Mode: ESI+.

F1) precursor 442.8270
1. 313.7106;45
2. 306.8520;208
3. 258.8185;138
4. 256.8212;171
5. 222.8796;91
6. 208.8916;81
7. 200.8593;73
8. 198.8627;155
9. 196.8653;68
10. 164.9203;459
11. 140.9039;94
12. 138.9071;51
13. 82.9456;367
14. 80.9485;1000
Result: Likely inorganic or metal-containing ion. Observed at 0.7 min.

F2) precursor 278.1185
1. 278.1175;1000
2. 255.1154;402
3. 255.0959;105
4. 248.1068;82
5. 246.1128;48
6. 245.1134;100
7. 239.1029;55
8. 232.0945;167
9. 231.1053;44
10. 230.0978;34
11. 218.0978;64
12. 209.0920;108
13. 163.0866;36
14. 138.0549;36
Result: Mass differences fit C2H4O2 to 218.0978. Observed at 1.0 min.

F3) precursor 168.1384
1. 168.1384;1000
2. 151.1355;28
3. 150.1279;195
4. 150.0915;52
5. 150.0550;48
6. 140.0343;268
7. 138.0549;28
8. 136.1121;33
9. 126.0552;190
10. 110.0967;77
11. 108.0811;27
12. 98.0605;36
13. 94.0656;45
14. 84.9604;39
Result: Ion C10H18NO+, likely [M+H]+ of C10H17NO; structure open. Observed at 1.3 min.

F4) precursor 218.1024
1. 190.0500;1000
2. 182.0812;73 (C9H12NO3+)
3. 126.0552;620 (C6H8NO2+)
4. 84.0450;437 (C4H6NO+)
5. 75.0447;55 (C3H7O2+)
Result: Ion formula C9H16NO5+; adduct and structure open. Observed at 2.1 min.

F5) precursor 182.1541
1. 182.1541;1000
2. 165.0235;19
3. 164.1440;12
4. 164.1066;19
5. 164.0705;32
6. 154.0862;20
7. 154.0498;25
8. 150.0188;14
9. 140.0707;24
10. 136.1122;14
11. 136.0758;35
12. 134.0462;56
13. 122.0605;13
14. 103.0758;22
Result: Ion formula probably C11H20NO+. Observed at 2.2 min.

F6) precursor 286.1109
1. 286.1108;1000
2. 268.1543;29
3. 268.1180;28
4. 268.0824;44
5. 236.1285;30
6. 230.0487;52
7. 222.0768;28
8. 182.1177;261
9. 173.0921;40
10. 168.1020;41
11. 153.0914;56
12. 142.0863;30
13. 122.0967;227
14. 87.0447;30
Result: Mass differences fit C4H8 to 230.0487. By mass alone: 153.0914 C9H13O2+, 142.0863 C7H12NO2+, 122.0967 C8H12N+, 87.0447 C4H7O2+. Ranked ion formulas (unconfirmed): C13H20NO4S+, score 0.42. Observed at 2.4 min.

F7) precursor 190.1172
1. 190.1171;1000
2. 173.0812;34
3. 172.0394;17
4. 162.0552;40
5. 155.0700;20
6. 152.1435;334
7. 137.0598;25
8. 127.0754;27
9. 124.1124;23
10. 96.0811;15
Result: Ion formula probably C10H19ClN+. The selected precursor is its M+2 isotope peak. Observed at 2.8 min.

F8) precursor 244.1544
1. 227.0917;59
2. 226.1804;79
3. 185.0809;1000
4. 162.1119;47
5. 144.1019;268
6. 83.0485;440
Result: Mass differences fit C3H9N to 185.0809. By mass alone: 144.1019 C7H14NO2+. Observed at 3.6 min.

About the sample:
Source given for the study: environmental samples
Mass spectrometer: Q Exactive
Preparation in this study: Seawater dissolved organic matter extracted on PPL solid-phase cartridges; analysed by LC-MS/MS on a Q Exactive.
Sample metadata: extract: PPL solid phase extraction; setting: coastal survey (SMART); material: seawater dissolved organic matter (PPL extract)
Title: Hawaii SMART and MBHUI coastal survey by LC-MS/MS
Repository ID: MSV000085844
